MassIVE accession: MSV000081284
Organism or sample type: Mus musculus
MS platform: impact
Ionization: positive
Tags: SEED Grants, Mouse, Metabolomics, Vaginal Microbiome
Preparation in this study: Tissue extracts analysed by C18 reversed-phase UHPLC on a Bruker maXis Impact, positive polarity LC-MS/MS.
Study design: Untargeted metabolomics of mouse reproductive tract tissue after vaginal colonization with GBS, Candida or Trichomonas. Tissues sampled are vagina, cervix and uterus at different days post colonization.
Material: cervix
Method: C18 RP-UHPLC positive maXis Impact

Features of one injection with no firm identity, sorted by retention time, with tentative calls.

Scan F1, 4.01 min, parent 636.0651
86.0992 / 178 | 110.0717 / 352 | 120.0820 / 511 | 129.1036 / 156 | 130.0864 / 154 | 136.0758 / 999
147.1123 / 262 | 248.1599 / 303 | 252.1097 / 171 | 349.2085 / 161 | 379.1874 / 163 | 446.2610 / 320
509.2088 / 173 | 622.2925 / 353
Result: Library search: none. No confident formula. By mass alone: 147.1123 C6H15N2O2+, 136.0758 C8H10NO+, 130.0864 C6H12NO2+.

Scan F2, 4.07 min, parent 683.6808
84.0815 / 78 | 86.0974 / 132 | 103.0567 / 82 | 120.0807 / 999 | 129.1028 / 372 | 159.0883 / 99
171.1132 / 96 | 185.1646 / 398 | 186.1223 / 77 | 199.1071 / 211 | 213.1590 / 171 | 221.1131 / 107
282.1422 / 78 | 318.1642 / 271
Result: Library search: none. Formula candidates: C46H87N2O+ 0.23. By mass alone: 129.1028 C6H13N2O+, 120.0807 C8H10N+, 84.0815 C5H10N+.

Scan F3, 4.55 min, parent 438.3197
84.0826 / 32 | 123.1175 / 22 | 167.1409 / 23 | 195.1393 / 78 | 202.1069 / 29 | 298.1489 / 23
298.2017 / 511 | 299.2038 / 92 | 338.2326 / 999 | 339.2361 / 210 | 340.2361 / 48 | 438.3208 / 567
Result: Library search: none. Formula candidates: C25H44NO5+ 0.22.

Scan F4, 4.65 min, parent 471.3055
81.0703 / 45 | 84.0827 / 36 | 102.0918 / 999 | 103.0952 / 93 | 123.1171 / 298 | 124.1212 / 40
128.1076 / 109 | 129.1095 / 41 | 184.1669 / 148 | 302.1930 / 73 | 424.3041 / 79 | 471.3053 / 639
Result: Likely formula C24H42N2O7 ([M+H]+, ion C24H43N2O7+). (p = 0.80)

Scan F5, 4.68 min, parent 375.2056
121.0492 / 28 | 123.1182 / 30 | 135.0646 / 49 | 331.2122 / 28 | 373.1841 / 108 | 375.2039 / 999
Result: Tentative composition C22H28N2NaO2+.

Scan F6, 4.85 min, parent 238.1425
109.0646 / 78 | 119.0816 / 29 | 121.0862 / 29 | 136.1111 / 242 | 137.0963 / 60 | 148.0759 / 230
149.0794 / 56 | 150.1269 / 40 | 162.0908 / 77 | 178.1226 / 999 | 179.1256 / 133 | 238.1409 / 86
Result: Likely formula C13H19NO3 ([M+H]+, ion C13H20NO3+). (p = 0.85)

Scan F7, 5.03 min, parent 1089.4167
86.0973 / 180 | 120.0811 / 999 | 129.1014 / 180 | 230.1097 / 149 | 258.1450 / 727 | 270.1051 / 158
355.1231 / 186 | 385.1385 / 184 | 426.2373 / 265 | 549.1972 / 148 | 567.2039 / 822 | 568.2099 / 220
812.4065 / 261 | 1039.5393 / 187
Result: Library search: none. No confident formula. By mass alone: 120.0811 C8H10N+.

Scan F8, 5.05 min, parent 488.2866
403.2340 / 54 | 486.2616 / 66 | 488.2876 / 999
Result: Tentative composition C28H39N3NaO3+. This scan alone may not settle the call.
